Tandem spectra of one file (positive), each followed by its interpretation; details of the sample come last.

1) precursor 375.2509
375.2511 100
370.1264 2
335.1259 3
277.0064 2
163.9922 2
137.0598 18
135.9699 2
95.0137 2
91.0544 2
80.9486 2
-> Likely formula C21H36O4 ([M+Na]+, ion C21H36NaO4+). Retention 1436 s.
Annotated peaks: 375.2511 C21H36NaO4+ precursor | 137.0598 C8H9O2+ | 95.0137 C5H3O2+ | 91.0544 C7H7+

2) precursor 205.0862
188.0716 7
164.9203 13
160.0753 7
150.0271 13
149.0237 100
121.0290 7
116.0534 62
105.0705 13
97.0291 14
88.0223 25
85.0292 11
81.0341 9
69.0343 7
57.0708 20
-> The ion is C12H13O3+. Retention 1426 s.
Annotated peaks: 149.0237 C8H5O3+ (C4H8 lost) | 121.0290 C7H5O2+ (C5H8O lost) | 105.0705 C8H9+ (C4H4O3 lost) | 97.0291 C5H5O2+ (C7H8O lost) | 85.0292 C4H5O2+ (C8H8O lost) | 81.0341 C5H5O+ (C7H8O2 lost) | 69.0343 C4H5O+ (C8H8O2 lost) | 57.0708 C4H9+ (C8H4O3 lost)
Chance of each structure for C12H14O4 [M+H-H2O]+: Monobutyl phthalate, CCCCOC(=O)c1ccccc1C(=O)O (0.25) | none of these (0.75)

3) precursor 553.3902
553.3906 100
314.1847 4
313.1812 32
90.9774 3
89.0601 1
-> Best ion formula, uncertain: C30H58NaO5S+. Retention 1382 s.
Annotated peaks: 553.3906 C30H58NaO5S+ precursor | 313.1812 C15H30NaO3S+
Chance of each structure for C30H58O5S [M+Na]+: Didodecyl 3,3'-sulphinylbispropionate, CCCCCCCCCCCCOC(=O)CC[S+]([O-])CCC(=O)OCCCCCCCCCCCC (0.20) | none of these (0.80)

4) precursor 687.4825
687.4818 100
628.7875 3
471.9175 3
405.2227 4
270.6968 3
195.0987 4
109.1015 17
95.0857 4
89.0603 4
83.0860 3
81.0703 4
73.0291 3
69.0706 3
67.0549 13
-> Best ion formula, uncertain: C39H68NaO8+. Retention 1409 s.
Annotated peaks: 687.4818 C39H68NaO8+ precursor | 109.1015 C8H13+ | 95.0857 C7H11+ | 83.0860 C6H11+ | 81.0703 C6H9+ | 73.0291 C3H5O2+ | 69.0706 C5H9+ | 67.0549 C5H7+

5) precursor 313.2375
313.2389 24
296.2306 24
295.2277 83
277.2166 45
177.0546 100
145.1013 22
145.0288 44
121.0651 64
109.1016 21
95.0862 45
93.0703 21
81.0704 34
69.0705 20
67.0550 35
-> The ion is C18H33O4+. Retention 1370 s.
Annotated peaks: 313.2389 C18H33O4+ precursor | 295.2277 C18H31O3+ (H2O lost) | 277.2166 C18H29O2+ (2 H2O lost) | 145.1013 C11H13+ (C7H20O4 lost) | 121.0651 C8H9O+ (C10H24O3 lost) | 109.1016 C8H13+ | 95.0862 C7H11+ | 93.0703 C7H9+ | 81.0704 C6H9+ | 69.0705 C5H9+ | 67.0550 C5H7+

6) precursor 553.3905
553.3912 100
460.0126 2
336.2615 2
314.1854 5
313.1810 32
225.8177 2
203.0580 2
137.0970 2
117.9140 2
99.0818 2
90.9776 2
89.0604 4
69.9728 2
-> Fragments with one fitting formula: 137.0970 C9H13O+, 89.0604 C4H9O2+. Formula: undetermined. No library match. Retention 1336 s.

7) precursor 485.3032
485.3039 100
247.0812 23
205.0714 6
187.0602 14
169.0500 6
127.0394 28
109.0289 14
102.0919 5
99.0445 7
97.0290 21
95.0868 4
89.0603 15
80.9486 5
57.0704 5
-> Fragments with one fitting formula: 169.0500 C8H9O4+, 127.0394 C6H7O3+, 109.0289 C6H5O2+, 102.0919 C5H12NO+, 99.0445 C5H7O2+, 97.0290 C5H5O2+, 89.0603 C4H9O2+, 57.0704 C4H9+. Formula: undetermined. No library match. Retention 1392 s.

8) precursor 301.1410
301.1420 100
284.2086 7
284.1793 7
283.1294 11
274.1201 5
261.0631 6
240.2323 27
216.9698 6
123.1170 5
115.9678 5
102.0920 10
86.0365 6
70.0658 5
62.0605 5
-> Fragments with one fitting formula: 123.1170 C9H15+, 102.0920 C5H12NO+, 70.0658 C4H8N+, 62.0605 C2H8NO+. Formula: undetermined. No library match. Retention 1402 s.

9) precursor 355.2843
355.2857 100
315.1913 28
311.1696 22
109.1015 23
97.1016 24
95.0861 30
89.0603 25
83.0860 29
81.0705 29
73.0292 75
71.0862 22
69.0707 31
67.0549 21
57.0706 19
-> Best ion formula, uncertain: C21H39O4+. Retention 1396 s.
Annotated peaks: 355.2857 C21H39O4+ precursor | 109.1015 C8H13+ | 97.1016 C7H13+ | 95.0861 C7H11+ | 83.0860 C6H11+ | 81.0705 C6H9+ | 73.0292 C3H5O2+ | 71.0862 C5H11+ | 69.0707 C5H9+ | 67.0549 C5H7+ | 57.0706 C4H9+

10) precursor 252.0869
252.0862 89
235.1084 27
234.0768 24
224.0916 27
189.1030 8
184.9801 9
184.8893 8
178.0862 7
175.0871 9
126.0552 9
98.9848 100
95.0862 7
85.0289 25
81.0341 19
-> Neutral losses: H2O to 234.0768, CO to 224.0916. Fragments with one fitting formula: 126.0552 C6H8NO2+, 95.0862 C7H11+, 85.0289 C4H5O2+, 81.0341 C5H5O+. Formula: undetermined. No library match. Retention 1403 s.

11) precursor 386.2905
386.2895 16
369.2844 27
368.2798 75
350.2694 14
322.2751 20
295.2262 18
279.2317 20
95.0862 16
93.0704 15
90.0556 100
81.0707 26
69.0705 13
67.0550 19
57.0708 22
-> A weak lead: FA 18:1;O2 amide of alanine, C21H39NO5, [M+H]+. Retention 1315 s.
Annotated peaks: 386.2895 C21H40NO5+ precursor | 350.2694 C21H36NO3+ (2 H2O lost) | 322.2751 C20H36NO2+ (CH2O2 + H2O lost) | 95.0862 C7H11+ | 93.0704 C7H9+ | 90.0556 C3H8NO2+ | 81.0707 C6H9+ | 69.0705 C5H9+ | 67.0550 C5H7+ | 57.0708 C4H9+

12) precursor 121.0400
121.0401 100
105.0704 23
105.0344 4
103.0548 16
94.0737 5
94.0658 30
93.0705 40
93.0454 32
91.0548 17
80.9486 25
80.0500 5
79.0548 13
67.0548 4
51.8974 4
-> Best ion formula, uncertain: C6H5N2O+. This spectrum alone may not be enough to confirm it. Retention 1383 s.

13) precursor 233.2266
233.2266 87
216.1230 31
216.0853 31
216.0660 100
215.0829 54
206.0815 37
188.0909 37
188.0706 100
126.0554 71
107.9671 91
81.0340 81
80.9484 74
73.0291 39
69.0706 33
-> Best ion formula, uncertain: C17H29+. This spectrum alone may not be enough to confirm it. Some main peaks are unassigned, so the spectrum may be mixed. Retention 1405 s.

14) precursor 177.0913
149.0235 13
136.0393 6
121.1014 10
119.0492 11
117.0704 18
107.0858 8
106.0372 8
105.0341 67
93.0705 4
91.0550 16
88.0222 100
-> The ion is C11H13O2+. Retention 1328 s.
Annotated peaks: 121.1014 C9H13+ (C2O2 lost) | 119.0492 C8H7O+ (C3H6O lost) | 117.0704 C9H9+ (C2H4O2 lost) | 107.0858 C8H11+ (C3H2O2 lost) | 105.0341 C7H5O+ (C4H8O lost) | 93.0705 C7H9+ (C4H4O2 lost) | 91.0550 C7H7+ (C4H6O2 lost)

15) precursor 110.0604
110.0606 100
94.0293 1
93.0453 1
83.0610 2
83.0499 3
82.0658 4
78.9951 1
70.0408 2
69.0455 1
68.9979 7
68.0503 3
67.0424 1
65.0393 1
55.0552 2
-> The ion is C6H8NO+. Retention 1460 s.
Annotated peaks: 110.0606 C6H8NO+ precursor | 94.0293 C5H4NO+ (CH4 lost) | 83.0499 C5H7O+ (HCN lost) | 82.0658 C5H8N+ (CO lost) | 68.0503 C4H6N+ (C2H2O lost) | 65.0393 C5H5+ (CH3NO lost) | 55.0552 C4H7+ (C2HNO lost)

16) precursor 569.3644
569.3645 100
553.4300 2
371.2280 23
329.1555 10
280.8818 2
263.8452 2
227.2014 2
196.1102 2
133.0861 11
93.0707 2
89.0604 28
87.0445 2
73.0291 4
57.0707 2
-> Fragments with one fitting formula: 133.0861 C6H13O3+, 93.0707 C7H9+, 89.0604 C4H9O2+, 87.0445 C4H7O2+, 73.0291 C3H5O2+. Formula: undetermined. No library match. Retention 1432 s.

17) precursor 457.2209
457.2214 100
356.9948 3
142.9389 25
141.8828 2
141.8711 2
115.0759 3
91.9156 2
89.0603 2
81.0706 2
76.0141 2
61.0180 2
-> Fragments with one fitting formula: 115.0759 C6H11O2+, 89.0603 C4H9O2+, 81.0706 C6H9+. Formula: undetermined. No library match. Retention 1389 s.

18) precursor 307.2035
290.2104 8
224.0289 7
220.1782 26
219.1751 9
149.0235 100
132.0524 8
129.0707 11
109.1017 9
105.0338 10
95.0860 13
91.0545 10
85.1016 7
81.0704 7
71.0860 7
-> The ion is C17H32KO2+. This ion alone may not settle the call. Some main peaks are unassigned, so the spectrum may be mixed. Retention 1405 s.

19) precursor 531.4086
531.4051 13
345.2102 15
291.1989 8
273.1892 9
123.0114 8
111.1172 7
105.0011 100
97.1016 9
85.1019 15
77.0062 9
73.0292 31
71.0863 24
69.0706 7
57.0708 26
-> Likely CCCCCCCCCCCCOC(=O)CCSCCC(=O)OCCCCCCC(O)CCCCC or a close isomer (C30H58O5S, [M+H]+). Retention 1351 s.
Annotated peaks: 531.4051 C30H59O5S+ precursor | 345.2102 C18H33O4S+ (C12H26O lost) | 273.1892 C15H29O2S+ | 123.0114 C3H7O3S+ | 111.1172 C8H15+ | 105.0011 C3H5O2S+ | 97.1016 C7H13+ | 85.1019 C6H13+ | 77.0062 C2H5OS+ | 73.0292 C3H5O2+ | 71.0863 C5H11+ | 69.0706 C5H9+ | 57.0708 C4H9+
Chance of each structure for C30H58O5S [M+H]+: Didodecyl 3,3'-sulphinylbispropionate, CCCCCCCCCCCCOC(=O)CC[S+]([O-])CCC(=O)OCCCCCCCCCCCC (0.30) | CCCCCCCCCCCCOC(=O)CCSCCC(=O)OCCCCCCC(O)CCCCC (0.05) | CCCCCCCCCCCCOC(=O)CCSCC(O)C(=O)OCCCCCCCCCCCC (0.04) | CC(C)CCCCCCCCCOC(=O)CC[S+]([O-])CCC(=O)OCCCCCCCCCC(C)C (in silico) (0.03) | CCCCCCCCCCCCOC(=O)CCSCCC(=O)OCCCCCCCCCCCCO (in silico) (0.03) | none of these (0.55)

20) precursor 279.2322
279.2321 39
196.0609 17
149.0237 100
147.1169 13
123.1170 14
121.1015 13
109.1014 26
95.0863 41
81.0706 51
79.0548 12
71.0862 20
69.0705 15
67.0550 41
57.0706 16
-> The ion is C18H31O2+. Retention 1354 s.
Annotated peaks: 279.2321 C18H31O2+ precursor | 147.1169 C11H15+ (C7H16O2 lost) | 123.1170 C9H15+ (C9H16O2 lost) | 121.1015 C9H13+ (C9H18O2 lost) | 109.1014 C8H13+ (C10H18O2 lost) | 95.0863 C7H11+ (C11H20O2 lost) | 81.0706 C6H9+ (C12H22O2 lost) | 79.0548 C6H7+ | 71.0862 C5H11+ | 69.0705 C5H9+ | 67.0550 C5H7+ | 57.0706 C4H9+

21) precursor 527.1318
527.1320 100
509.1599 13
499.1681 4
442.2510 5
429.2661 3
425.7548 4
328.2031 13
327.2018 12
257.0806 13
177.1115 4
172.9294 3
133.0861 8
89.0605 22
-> The ion is C25H28KO10+. This ion alone may not settle the call. Retention 1344 s.

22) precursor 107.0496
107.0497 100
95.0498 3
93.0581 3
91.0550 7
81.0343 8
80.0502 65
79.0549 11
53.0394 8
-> The ion is C7H7O+. Retention 1366 s.

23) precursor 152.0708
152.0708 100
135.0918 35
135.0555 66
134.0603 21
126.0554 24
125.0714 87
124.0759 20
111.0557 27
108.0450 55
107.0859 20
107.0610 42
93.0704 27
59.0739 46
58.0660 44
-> The ion is C8H10NO2+. Retention 1305 s.

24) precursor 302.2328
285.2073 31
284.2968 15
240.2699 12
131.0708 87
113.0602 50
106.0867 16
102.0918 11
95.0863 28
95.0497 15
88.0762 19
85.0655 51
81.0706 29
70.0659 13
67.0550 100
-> Likely formula C16H28O4 ([M+NH4]+, ion C16H32NO4+). A better scan would help confirm this. Retention 1320 s.
Annotated peaks: 285.2073 C16H29O4+ (NH3 lost) | 131.0708 C6H11O3+ (C10H21NO lost) | 113.0602 C6H9O2+ (C10H23NO2 lost) | 95.0863 C7H11+ | 95.0497 C6H7O+ | 85.0655 C5H9O+ | 81.0706 C6H9+ | 67.0550 C5H7+

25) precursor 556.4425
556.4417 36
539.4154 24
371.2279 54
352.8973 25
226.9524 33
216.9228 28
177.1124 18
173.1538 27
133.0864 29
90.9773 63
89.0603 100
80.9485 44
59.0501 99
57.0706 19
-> Likely formula C28H58O9 ([M+NH4]+, ion C28H62NO9+). Class: Organooxygen compounds. Retention 1429 s.
Annotated peaks: 556.4417 C28H62NO9+ precursor | 177.1124 C8H17O4+ | 173.1538 C10H21O2+ | 133.0864 C6H13O3+ | 89.0603 C4H9O2+ | 59.0501 C3H7O+ | 57.0706 C4H9+
Chance of each structure for C28H58O9 [M+NH4]+: Octaethylene glycol monododecyl ether, CCCCCCCCCCCCOCCOCCOCCOCCOCCOCCOCCOCCO (0.49) | CCCCCCOCCOCCOCCOCCOCCOCCOCCOCCOCCCCCC (0.04) | none of these (0.47)

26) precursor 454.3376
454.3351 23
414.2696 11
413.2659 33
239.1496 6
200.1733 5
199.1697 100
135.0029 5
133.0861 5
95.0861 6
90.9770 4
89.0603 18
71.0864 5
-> Likely formula C22H44O8 ([M+NH4]+, ion C22H48NO8+). Retention 1345 s.
Annotated peaks: 454.3351 C22H48NO8+ precursor | 239.1496 C10H23O6+ | 199.1697 C12H23O2+ | 133.0861 C6H13O3+ | 95.0861 C7H11+ | 89.0603 C4H9O2+ | 71.0864 C5H11+
Chance of each structure for C22H44O8 [M+NH4]+: CCCCCCCCCC(=O)OCCOCCOCCOCCOCCOCCO (0.44) | none of these (0.56)

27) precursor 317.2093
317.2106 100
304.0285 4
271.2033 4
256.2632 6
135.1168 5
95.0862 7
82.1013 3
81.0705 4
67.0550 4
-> A weak lead: FA 18:3;O, C18H30O3, [M+Na]+. This ion alone may not settle the call. Retention 1362 s.
Annotated peaks: 317.2106 C18H30NaO3+ precursor | 135.1168 C10H15+ (C8H15NaO3 lost) | 95.0862 C7H11+ | 81.0705 C6H9+ | 67.0550 C5H7+

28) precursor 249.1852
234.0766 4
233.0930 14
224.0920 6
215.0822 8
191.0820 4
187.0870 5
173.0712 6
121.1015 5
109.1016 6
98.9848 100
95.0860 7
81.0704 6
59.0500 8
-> Fragments with one fitting formula: 121.1015 C9H13+, 109.1016 C8H13+, 95.0860 C7H11+, 81.0704 C6H9+. Formula: undetermined. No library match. Retention 1321 s.

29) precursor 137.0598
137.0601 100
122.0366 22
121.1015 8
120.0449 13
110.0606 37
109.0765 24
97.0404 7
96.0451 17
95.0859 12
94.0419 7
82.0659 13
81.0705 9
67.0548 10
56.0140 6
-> Best ion formula, uncertain: C8H9O2+. Retention 1410 s.

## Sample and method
Sample origin: Cyrtopodium glutiniferum
Acquired on: Q Exactive Plus
Study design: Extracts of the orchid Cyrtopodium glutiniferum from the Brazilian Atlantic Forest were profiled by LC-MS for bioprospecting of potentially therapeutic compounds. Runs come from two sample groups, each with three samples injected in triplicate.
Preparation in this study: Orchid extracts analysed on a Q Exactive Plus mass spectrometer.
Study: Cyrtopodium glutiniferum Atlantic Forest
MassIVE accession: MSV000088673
